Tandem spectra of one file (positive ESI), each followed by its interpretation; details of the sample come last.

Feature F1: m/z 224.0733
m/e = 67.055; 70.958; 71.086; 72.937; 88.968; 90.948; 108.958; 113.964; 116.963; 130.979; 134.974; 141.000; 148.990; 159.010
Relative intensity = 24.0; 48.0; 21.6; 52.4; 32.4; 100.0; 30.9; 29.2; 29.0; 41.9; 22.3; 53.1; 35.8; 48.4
Probably not a sample metabolite as such: iron adduct ion, FeC10H18NO+. (p = 0.87). tR 239 s.

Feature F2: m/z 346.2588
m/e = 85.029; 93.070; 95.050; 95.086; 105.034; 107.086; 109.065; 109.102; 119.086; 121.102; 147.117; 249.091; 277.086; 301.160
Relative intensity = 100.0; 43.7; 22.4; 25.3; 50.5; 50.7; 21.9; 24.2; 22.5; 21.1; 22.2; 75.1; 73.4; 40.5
By mass alone: 147.117 C11H15+, 121.102 C9H13+, 119.086 C9H11+, 109.102 C8H13+, 109.065 C7H9O+, 107.086 C8H11+, 95.086 C7H11+, 95.050 C6H7O+, 93.070 C7H9+, 85.029 C4H5O2+. tR 239 s.

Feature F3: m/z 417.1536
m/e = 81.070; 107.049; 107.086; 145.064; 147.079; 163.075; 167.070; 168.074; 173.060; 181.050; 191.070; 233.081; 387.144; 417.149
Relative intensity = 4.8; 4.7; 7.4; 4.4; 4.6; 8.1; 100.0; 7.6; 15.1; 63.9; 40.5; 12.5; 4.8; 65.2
Formula candidates: C22H25O8+, score 0.84. Assuming C22H25O8+: peaks explained: 387.144 C21H23O7+, 233.081 C13H13O4+, 191.070 C11H11O3+, 181.050 C9H9O4+, 173.060 C11H9O2+, 167.070 C9H11O3+, 163.075 C10H11O2+, 145.064 C10H9O+, 107.086 C8H11+, 107.049 C7H7O+, 81.070 C6H9+. tR 239 s.

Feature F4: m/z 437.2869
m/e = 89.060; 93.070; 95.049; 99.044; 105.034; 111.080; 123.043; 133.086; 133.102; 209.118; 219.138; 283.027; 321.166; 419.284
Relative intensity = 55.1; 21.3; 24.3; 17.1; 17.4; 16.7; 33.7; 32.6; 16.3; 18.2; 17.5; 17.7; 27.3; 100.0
By mass alone: 111.080 C7H11O+, 95.049 C6H7O+, 93.070 C7H9+, 89.060 C4H9O2+. tR 239 s.

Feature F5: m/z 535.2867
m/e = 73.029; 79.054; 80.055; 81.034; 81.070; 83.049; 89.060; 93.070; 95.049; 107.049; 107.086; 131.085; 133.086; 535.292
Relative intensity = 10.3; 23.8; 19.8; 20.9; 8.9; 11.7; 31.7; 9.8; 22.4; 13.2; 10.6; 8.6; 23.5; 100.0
assignment = C3H5O2+; C6H7+; -; C5H5O+; C6H9+; C5H7O+; C4H9O2+; C7H9+; C6H7O+; C7H7O+; C8H11+; C10H11+; C6H13O3+; precursor
Best ion formula, uncertain: C29H43O9+. A better scan would help confirm this. (p = 0.52). tR 240 s.

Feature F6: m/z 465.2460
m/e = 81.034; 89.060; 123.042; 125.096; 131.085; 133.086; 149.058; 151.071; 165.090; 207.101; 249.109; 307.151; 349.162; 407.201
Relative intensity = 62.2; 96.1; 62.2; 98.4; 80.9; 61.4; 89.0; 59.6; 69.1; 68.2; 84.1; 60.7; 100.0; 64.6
assignment = C5H5O+; C4H9O2+; C5H8NaO2+; C8H13O+; C10H11+; C6H13O3+; C7H10NaO2+; -; -; C12H15O3+; C12H18NaO4+; C15H24NaO5+; C17H26NaO6+; -
Best ion formula, uncertain: C23H38NaO8+. (p = 0.69). tR 240 s.

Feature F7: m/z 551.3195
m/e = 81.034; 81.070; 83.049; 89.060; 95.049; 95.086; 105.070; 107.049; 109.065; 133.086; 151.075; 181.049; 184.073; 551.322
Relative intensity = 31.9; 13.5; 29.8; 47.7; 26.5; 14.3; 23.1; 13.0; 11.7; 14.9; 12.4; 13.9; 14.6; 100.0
By mass alone: 109.065 C7H9O+, 107.049 C7H7O+, 105.070 C8H9+, 95.086 C7H11+, 89.060 C4H9O2+, 83.049 C5H7O+, 81.070 C6H9+, 81.034 C5H5O+. tR 240 s.

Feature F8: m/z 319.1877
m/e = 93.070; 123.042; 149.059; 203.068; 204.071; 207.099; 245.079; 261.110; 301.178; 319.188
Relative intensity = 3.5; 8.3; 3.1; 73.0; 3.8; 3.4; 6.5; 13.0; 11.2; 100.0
Mass differences fit H2O to 301.178. Formula candidates: C17H28NaO4+, score 0.15. tR 240 s.

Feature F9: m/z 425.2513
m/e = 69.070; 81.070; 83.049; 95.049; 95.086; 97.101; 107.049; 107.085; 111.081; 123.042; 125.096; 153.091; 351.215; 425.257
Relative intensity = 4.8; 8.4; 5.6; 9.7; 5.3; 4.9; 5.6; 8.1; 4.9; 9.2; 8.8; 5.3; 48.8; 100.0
By mass alone: 125.096 C8H13O+, 111.081 C7H11O+, 107.085 C8H11+, 97.101 C7H13+, 95.086 C7H11+, 95.049 C6H7O+, 83.049 C5H7O+, 81.070 C6H9+, 69.070 C5H9+. tR 241 s.

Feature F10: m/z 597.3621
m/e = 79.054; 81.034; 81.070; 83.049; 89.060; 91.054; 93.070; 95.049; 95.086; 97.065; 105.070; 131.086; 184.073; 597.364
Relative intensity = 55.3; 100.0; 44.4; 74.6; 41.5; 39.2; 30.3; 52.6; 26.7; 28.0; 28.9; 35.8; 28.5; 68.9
Formula candidates: C32H53O10+, score 0.76. Assuming C32H53O10+: fragments: 131.086 C10H11+, 105.070 C8H9+, 97.065 C6H9O+, 95.086 C7H11+, 95.049 C6H7O+, 93.070 C7H9+, 91.054 C7H7+, 89.060 C4H9O2+, 83.049 C5H7O+, 81.070 C6H9+, 81.034 C5H5O+, 79.054 C6H7+. tR 242 s.

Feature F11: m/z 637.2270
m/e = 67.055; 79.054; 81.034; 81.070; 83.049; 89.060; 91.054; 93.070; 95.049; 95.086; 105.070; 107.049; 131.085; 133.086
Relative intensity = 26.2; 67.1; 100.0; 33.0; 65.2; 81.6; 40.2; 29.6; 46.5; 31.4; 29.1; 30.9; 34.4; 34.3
Formula candidates: C34H37O12+, score 0.57; C22H41N2O19+, score 0.08. Top candidate: [M+H]+ of C34H36O12. Assuming C34H37O12+: peaks explained: 133.086 C6H13O3+, 131.085 C10H11+, 107.049 C7H7O+, 105.070 C8H9+, 95.086 C7H11+, 95.049 C6H7O+, 93.070 C7H9+, 91.054 C7H7+, 89.060 C4H9O2+, 83.049 C5H7O+, 81.070 C6H9+, 81.034 C5H5O+, 79.054 C6H7+, 67.055 C5H7+. tR 243 s.

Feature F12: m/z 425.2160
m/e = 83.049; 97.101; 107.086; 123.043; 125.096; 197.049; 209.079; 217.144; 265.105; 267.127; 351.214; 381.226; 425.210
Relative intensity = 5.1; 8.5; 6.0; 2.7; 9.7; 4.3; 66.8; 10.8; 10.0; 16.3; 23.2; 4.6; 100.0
By mass alone: 125.096 C8H13O+, 107.086 C8H11+, 97.101 C7H13+, 83.049 C5H7O+. tR 244 s.

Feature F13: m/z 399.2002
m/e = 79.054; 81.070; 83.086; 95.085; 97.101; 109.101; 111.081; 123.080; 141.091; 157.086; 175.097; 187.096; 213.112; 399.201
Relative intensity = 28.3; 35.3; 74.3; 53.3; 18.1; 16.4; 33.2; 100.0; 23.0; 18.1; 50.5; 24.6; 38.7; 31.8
assignment = C6H7+; C6H9+; C6H11+; C7H11+; C7H13+; C8H13+; C7H11O+; C8H11O+; C8H13O2+; C8H13O3+; C8H15O4+; C9H15O4+; C11H17O4+; precursor
Best ion formula, uncertain: C20H31O8+. (p = 0.78). tR 244 s.

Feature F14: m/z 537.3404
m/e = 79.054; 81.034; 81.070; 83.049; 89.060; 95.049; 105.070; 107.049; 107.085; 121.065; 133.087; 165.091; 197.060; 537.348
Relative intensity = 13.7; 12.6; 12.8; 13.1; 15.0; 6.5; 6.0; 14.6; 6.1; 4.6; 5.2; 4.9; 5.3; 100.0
Formula candidates: C30H49O8+, score 0.65. Assuming C30H49O8+: main product ions: 197.060 C13H9O2+, 165.091 C10H13O2+, 121.065 C8H9O+, 107.085 C8H11+, 107.049 C7H7O+, 105.070 C8H9+, 95.049 C6H7O+, 83.049 C5H7O+, 81.070 C6H9+, 81.034 C5H5O+, 79.054 C6H7+. tR 244 s.

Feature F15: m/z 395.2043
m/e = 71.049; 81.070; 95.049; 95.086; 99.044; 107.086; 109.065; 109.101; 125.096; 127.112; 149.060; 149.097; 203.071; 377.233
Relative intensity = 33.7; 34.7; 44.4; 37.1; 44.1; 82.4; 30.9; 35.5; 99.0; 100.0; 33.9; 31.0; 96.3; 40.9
By mass alone: 149.097 C10H13O+, 127.112 C8H15O+, 125.096 C8H13O+, 109.101 C8H13+, 109.065 C7H9O+, 107.086 C8H11+, 99.044 C5H7O2+, 95.086 C7H11+, 81.070 C6H9+, 71.049 C4H7O+. tR 245 s.

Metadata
MS platform: Q Exactive
Study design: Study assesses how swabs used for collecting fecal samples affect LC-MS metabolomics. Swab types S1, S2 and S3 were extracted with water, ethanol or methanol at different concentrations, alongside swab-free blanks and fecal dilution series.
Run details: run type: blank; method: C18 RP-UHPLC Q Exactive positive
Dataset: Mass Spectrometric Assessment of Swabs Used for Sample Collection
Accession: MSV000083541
